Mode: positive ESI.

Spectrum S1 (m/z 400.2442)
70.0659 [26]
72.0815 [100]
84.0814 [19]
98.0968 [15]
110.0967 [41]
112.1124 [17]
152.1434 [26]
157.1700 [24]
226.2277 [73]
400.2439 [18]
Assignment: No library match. No confident formula. Small ions: 157.1700 C9H21N2+, 152.1434 C10H18N+, 112.1124 C7H14N+, 110.0967 C7H12N+, 98.0968 C6H12N+. Collision energy 27.5.

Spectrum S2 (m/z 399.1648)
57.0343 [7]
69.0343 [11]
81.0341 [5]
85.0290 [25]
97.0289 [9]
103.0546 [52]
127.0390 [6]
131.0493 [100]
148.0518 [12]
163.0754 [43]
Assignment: Tentatively COc1cc(C=CCO)ccc1OC(CO)COC1OC(CO)C(O)C(O)C1O or a related isomer (C19H28O10, [M+H-H2O]+). Collision energy 27.5.
Annotated peaks: 57.0343: C3H5O+ | 69.0343: C4H5O+ | 81.0341: C5H5O+ | 85.0290: C4H5O2+ | 97.0289: C5H5O2+ | 103.0546: C8H7+ | 127.0390: C6H7O3+ | 131.0493: C9H7O+ | 148.0518: C9H8O2+• | 163.0754: C10H11O2+
Chance of each structure for C19H28O10 [M+H-H2O]+: COc1cc(C=CCO)ccc1OC(CO)COC1OC(CO)C(O)C(O)C1O: 14% | COc1cc(C=CCOC(CO)COC2OC(CO)C(O)C(O)C2O)ccc1O: 4% | something else: 82%

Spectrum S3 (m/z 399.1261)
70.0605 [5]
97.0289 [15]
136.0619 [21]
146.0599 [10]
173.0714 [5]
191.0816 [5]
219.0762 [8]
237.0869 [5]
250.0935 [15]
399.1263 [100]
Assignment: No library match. Candidate ion formulas, none certain: C14H19N6O8+ (65% of fragment height). Small ions: 136.0619 C5H6N5+, 97.0289 C5H5O2+. Often a marker: 136.0619 (protonated adenine); isomers are possible. Collision energy 27.5.

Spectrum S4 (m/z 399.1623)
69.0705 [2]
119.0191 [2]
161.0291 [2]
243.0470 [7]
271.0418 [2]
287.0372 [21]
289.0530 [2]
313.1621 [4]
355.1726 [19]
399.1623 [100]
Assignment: Ion C17H28NaO9+, likely [M+Na]+ of C17H28O9; structure open. Collision energy 27.5.
Annotated peaks: 69.0705: C5H9+ | 243.0470: C8H12NaO7+ | 271.0418: C9H12NaO8+ | 287.0372: C9H12NaO9+ | 289.0530: C9H14NaO9+ | 313.1621: C14H26NaO6+ (loss of C3H2O3) | 355.1726: C16H28NaO7+ (loss of CO2) | 399.1623: precursor
Chance of each structure for C17H28O9 [M+Na]+: CCCCCCCCOC1=C(O)C(=O)OC1(C(=O)C(O)CO)C(O)CO: 7% | C=CC(CCCCC)OC1OC(COC(=O)CC(=O)O)C(O)C(O)C1O (in silico): 7% | CCCCCCCCOC1=C(OC(=O)C(O)CO)C(C(O)CO)OC1=O: 4% | something else: 82%

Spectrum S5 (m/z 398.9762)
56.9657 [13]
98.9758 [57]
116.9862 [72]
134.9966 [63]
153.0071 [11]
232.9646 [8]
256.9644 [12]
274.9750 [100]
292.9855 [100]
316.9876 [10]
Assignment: Likely inorganic or metal-containing ion. Collision energy 27.5.

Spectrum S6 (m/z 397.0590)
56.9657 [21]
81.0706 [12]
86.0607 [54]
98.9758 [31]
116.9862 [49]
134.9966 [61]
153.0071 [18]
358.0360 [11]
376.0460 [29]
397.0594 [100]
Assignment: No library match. No confident formula. Collision energy 27.5.

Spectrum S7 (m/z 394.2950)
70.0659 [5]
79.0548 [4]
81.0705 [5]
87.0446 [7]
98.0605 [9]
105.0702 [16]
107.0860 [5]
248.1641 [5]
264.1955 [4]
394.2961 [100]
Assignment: Tentative composition C23H40NO4+. Collision energy 27.5.
Annotated peaks: 70.0659: C4H8N+ | 79.0548: C6H7+ | 81.0705: C6H9+ | 87.0446: C4H7O2+ | 98.0605: C5H8NO+ | 105.0702: C8H9+ | 107.0860: C8H11+ | 248.1641: C15H22NO2+ | 264.1955: C16H26NO2+ | 394.2961: precursor

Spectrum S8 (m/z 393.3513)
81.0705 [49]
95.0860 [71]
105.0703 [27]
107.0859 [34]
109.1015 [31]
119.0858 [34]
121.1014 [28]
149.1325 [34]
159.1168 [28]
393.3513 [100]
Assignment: Tentative composition C29H45+. Collision energy 27.5.
Annotated peaks: 81.0705: C6H9+ | 95.0860: C7H11+ | 105.0703: C8H9+ | 107.0859: C8H11+ | 109.1015: C8H13+ | 119.0858: C9H11+ | 121.1014: C9H13+ | 149.1325: C11H17+ | 159.1168: C12H15+ | 393.3513: precursor

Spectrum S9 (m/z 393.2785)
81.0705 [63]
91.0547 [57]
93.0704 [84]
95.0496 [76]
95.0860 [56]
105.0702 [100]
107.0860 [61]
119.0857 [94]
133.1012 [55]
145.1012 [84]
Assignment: Ion C27H37O2+, likely [M+H]+ of C27H36O2; structure open. Class: Prenol lipids. Collision energy 27.5.
Annotated peaks: 81.0705: C6H9+ | 91.0547: C7H7+ | 93.0704: C7H9+ | 95.0496: C6H7O+ | 95.0860: C7H11+ | 105.0702: C8H9+ | 107.0860: C8H11+ | 119.0857: C9H11+ | 133.1012: C10H13+ | 145.1012: C11H13+
Chance of each structure for C27H36O2 [M+H]+: 3-hydroxy-10'-apo-alpha-carotenal, CC(C=CC=O)=CC=CC=C(C)C=CC=C(C)C=CC1C(C)=CC(O)CC1(C)C: 37% | something else: 63%

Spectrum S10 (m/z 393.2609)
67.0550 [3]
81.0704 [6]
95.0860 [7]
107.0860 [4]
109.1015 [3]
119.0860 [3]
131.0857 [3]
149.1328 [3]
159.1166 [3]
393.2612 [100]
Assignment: Tentative composition C21H38NaO5+. Collision energy 27.5.
Annotated peaks: 67.0550: C5H7+ | 81.0704: C6H9+ | 95.0860: C7H11+ | 107.0860: C8H11+ | 109.1015: C8H13+ | 119.0860: C9H11+ | 131.0857: C10H11+ | 149.1328: C11H17+ | 159.1166: C12H15+ | 393.2612: precursor

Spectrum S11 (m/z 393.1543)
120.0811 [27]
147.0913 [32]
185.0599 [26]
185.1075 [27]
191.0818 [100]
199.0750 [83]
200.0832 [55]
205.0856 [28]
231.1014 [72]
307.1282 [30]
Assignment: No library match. No confident formula. Neutral losses: C6H10O5 to 231.1014. Small ions: 147.0913 C9H11N2+, 120.0811 C8H10N+. Often a marker: 120.0811 (phenylalanine immonium); isomers are possible. Collision energy 27.5.

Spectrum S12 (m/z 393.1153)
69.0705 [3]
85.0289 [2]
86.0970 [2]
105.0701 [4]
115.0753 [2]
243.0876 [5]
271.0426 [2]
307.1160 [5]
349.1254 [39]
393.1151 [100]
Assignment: Ion C17H22NaO9+, likely [M+Na]+ of C17H22O9; structure open. Collision energy 27.5.
Annotated peaks: 69.0705: C5H9+ | 85.0289: C4H5O2+ | 105.0701: C8H9+ | 115.0753: C6H11O2+ | 271.0426: C9H12NaO8+ | 307.1160: C14H20NaO6+ (loss of C3H2O3) | 349.1254: C16H22NaO7+ (loss of CO2) | 393.1151: precursor

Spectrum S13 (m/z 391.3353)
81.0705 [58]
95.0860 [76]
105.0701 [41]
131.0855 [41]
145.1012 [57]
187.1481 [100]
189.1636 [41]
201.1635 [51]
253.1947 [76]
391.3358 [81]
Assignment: Tentative composition C29H43+. Collision energy 27.5.
Annotated peaks: 81.0705: C6H9+ | 95.0860: C7H11+ | 105.0701: C8H9+ | 131.0855: C10H11+ | 145.1012: C11H13+ | 187.1481: C14H19+ | 189.1636: C14H21+ | 201.1635: C15H21+ | 253.1947: C19H25+ | 391.3358: precursor

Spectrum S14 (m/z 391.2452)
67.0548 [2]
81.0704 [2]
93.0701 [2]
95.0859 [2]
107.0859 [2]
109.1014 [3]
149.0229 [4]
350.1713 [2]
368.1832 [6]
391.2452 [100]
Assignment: Tentative composition C21H36NaO5+. Collision energy 27.5.
Annotated peaks: 67.0548: C5H7+ | 81.0704: C6H9+ | 93.0701: C7H9+ | 95.0859: C7H11+ | 107.0859: C8H11+ | 109.1014: C8H13+ | 149.0229: C8H5O3+ | 391.2452: precursor

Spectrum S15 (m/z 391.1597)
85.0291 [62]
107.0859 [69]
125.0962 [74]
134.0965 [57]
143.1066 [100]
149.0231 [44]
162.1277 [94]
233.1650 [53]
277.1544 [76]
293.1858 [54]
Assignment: Tentative composition C17H27O10+. Collision energy 27.5.
Annotated peaks: 85.0291: C4H5O2+ | 107.0859: C8H11+ | 125.0962: C8H13O+ | 143.1066: C8H15O2+ | 149.0231: C8H5O3+

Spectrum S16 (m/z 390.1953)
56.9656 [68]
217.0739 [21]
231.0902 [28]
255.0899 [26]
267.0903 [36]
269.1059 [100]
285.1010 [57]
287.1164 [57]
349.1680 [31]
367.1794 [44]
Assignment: Likely metal adduct ion. Collision energy 27.5.

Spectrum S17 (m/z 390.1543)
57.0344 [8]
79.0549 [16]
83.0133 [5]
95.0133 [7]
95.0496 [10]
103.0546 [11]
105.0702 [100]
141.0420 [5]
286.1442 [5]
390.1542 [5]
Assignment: Tentative composition C20H24NO7+. Collision energy 27.5.
Annotated peaks: 57.0344: C3H5O+ | 79.0549: C6H7+ | 83.0133: C4H3O2+ | 95.0133: C5H3O2+ | 95.0496: C6H7O+ | 103.0546: C8H7+ | 105.0702: C8H9+ | 286.1442: C17H20NO3+ | 390.1542: precursor

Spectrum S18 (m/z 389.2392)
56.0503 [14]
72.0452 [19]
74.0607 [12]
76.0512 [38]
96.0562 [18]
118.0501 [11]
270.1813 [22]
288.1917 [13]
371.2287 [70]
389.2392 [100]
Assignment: Tentative composition C17H33N4O6+. Collision energy 27.5.
Annotated peaks: 56.0503: C3H6N+ | 72.0452: C3H6NO+ | 74.0607: C3H8NO+ | 96.0562: C4H6N3+ | 118.0501: C4H8NO3+ | 270.1813: C13H24N3O3+ | 288.1917: C13H26N3O4+ | 371.2287: C17H31N4O5+ (loss of H2O) | 389.2392: precursor

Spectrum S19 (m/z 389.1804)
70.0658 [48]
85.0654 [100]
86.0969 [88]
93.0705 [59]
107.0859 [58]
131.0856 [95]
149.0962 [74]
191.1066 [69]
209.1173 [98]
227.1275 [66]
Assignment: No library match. No confident formula. Neutral losses: C6H10O5 to 227.1275, C6H12O6 to 209.1173. Small ions: 149.0962 C10H13O+, 131.0856 C10H11+, 107.0859 C8H11+, 86.0969 C5H12N+, 85.0654 C5H9O+. Often a marker: 86.0969 (leucine or isoleucine immonium); isomers are possible. Collision energy 27.5.

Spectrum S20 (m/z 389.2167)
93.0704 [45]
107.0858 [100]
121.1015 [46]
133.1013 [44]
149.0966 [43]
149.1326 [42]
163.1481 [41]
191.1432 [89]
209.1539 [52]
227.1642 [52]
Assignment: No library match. No confident formula. Neutral losses: C6H10O5 to 227.1642, C6H12O6 to 209.1539. Small ions: 163.1481 C12H19+, 149.1326 C11H17+, 149.0966 C10H13O+, 133.1013 C10H13+, 121.1015 C9H13+, 107.0858 C8H11+, 93.0704 C7H9+. Collision energy 27.5.

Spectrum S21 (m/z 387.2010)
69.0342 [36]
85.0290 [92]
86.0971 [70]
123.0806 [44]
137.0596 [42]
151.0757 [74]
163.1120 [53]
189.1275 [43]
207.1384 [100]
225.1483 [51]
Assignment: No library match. No confident formula. Neutral losses: C6H10O5 to 225.1483, C6H12O6 to 207.1384. Small ions: 163.1120 C11H15O+, 151.0757 C9H11O2+, 123.0806 C8H11O+, 85.0290 C4H5O2+. Collision energy 27.5.

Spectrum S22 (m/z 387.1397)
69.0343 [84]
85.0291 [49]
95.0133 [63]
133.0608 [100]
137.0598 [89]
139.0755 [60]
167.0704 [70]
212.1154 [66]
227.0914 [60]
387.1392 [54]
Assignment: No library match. No confident formula. Small ions: 167.0704 C9H11O3+, 139.0755 C8H11O2+, 95.0133 C5H3O2+. Collision energy 27.5.

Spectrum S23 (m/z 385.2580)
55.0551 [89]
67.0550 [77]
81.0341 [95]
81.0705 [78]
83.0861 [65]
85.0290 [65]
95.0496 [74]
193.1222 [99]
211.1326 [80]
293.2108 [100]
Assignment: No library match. No confident formula. Small ions: 95.0496 C6H7O+, 85.0290 C4H5O2+, 83.0861 C6H11+, 81.0705 C6H9+, 81.0341 C5H5O+. Collision energy 27.5.

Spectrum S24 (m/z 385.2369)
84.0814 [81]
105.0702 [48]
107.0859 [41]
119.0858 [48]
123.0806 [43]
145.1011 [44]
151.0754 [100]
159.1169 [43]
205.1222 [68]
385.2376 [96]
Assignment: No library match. No confident formula. Small ions: 159.1169 C12H15+, 145.1011 C11H13+, 123.0806 C8H11O+, 119.0858 C9H11+, 107.0859 C8H11+, 105.0702 C8H9+. Collision energy 27.5.

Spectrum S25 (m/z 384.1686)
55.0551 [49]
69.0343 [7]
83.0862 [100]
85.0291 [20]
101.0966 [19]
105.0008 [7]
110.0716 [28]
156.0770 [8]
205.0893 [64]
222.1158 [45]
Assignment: Ion C15H30NO8S+, likely [M+H]+ of C15H29NO8S; structure open. Collision energy 27.5.
Annotated peaks: 55.0551: C4H7+ | 69.0343: C4H5O+ | 83.0862: C6H11+ | 85.0291: C4H5O2+ | 101.0966: C6H13O+ | 105.0008: C3H5O2S+ | 205.0893: C9H17O3S+ | 222.1158: C9H20NO3S+
Chance of each structure for C15H29NO8S [M+H]+: NC(CSCCCCCCOC1OC(CO)C(O)C(O)C1O)C(=O)O (in silico): 18% | something else: 82%

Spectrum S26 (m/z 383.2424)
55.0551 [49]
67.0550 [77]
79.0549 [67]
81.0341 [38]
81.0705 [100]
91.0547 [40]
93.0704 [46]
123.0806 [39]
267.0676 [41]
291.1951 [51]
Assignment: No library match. No confident formula. Small ions: 123.0806 C8H11O+, 93.0704 C7H9+, 91.0547 C7H7+. Often a marker: 91.0547 (benzyl or tropylium); isomers are possible. Collision energy 27.5.

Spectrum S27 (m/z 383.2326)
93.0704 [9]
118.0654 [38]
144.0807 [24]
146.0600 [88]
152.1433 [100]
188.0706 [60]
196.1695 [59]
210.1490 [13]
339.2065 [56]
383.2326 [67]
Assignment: Ion C23H31N2O3+, likely [M+H]+ of C23H30N2O3; structure open. Collision energy 27.5.
Annotated peaks: 93.0704: C7H9+ | 118.0654: C8H8N+ | 144.0807: C10H10N+ | 146.0600: C9H8NO+ | 152.1433: C10H18N+ | 188.0706: C11H10NO2+ | 196.1695: C12H22NO+ | 210.1490: C12H20NO2+ | 339.2065: C21H27N2O2+ (loss of C2H4O) | 383.2326: precursor

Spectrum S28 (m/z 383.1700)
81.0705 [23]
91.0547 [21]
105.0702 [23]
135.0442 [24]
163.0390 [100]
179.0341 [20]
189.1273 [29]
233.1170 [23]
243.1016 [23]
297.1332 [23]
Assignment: Ion C19H27O8+, likely [M+H]+ of C19H26O8; structure open. Collision energy 27.5.
Annotated peaks: 81.0705: C6H9+ | 91.0547: C7H7+ | 105.0702: C8H9+ | 135.0442: C8H7O2+ | 163.0390: C9H7O3+ | 179.0341: C9H7O4+ | 189.1273: C13H17O+ | 233.1170: C14H17O3+ | 297.1332: C15H21O6+ (loss of C4H6O2)

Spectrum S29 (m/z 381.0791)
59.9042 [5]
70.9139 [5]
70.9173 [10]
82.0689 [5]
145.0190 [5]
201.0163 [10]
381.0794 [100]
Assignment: Tentative composition C15H18NaO10+. Collision energy 27.5.

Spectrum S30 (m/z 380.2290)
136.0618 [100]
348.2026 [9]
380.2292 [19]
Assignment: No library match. Candidate ion formulas, none certain: C18H30N5O4+ (80% of fragment height). The first would be C18H29N5O4 as [M+H]+. If C18H30N5O4+: peaks explained: 348.2026 C17H26N5O3+, 136.0618 C5H6N5+. Collision energy 27.5.

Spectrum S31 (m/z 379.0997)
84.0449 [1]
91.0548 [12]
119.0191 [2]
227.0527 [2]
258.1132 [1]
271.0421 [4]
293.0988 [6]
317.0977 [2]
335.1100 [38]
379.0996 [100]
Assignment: Tentatively O=C(O)CC(=O)OCC1OC(OCc2ccccc2)C(O)C(O)C1O or a related isomer (C16H20O9, [M+Na]+). Collision energy 27.5.
Annotated peaks: 91.0548: C7H7+ | 227.0527: C8H12NaO6+ | 271.0421: C9H12NaO8+ | 293.0988: C13H18NaO6+ (loss of C3H2O3) | 335.1100: C15H20NaO7+ (loss of CO2) | 379.0996: precursor
Chance of each structure for C16H20O9 [M+Na]+: O=C(O)CC(=O)OCC1OC(OCc2ccccc2)C(O)C(O)C1O: 52% | something else: 48%

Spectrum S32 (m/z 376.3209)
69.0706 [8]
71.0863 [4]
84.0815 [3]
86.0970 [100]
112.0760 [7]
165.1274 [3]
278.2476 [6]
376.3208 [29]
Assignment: Ion C24H42NO2+, likely [M+H]+ of C24H41NO2; structure open. Collision energy 27.5.
Annotated peaks: 69.0706: C5H9+ | 71.0863: C5H11+ | 86.0970: C5H12N+ | 112.0760: C6H10NO+ | 278.2476: C18H32NO+ (loss of C6H10O) | 376.3208: precursor

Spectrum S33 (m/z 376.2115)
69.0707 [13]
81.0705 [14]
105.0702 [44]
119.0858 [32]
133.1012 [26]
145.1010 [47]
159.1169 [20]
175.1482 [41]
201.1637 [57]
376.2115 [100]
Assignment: Ion C21H30NO5+, likely [M+H]+ of C21H29NO5; structure open. Collision energy 27.5.
Annotated peaks: 69.0707: C5H9+ | 81.0705: C6H9+ | 105.0702: C8H9+ | 119.0858: C9H11+ | 133.1012: C10H13+ | 145.1010: C11H13+ | 159.1169: C12H15+ | 175.1482: C13H19+ | 201.1637: C15H21+ | 376.2115: precursor

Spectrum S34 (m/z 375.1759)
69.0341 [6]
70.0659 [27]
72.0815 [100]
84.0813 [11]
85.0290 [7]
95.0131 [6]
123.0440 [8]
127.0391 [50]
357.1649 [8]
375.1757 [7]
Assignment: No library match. No confident formula. Small ions: 127.0391 C6H7O3+, 123.0440 C7H7O2+, 95.0131 C5H3O2+, 84.0813 C5H10N+. Collision energy 27.5.

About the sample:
Source given for the study: Sesbania cannabina
Acquired on: Q Exactive
Data set: Reference metabolome of Sesbania cannabina, several tissues, redundant spectra removed
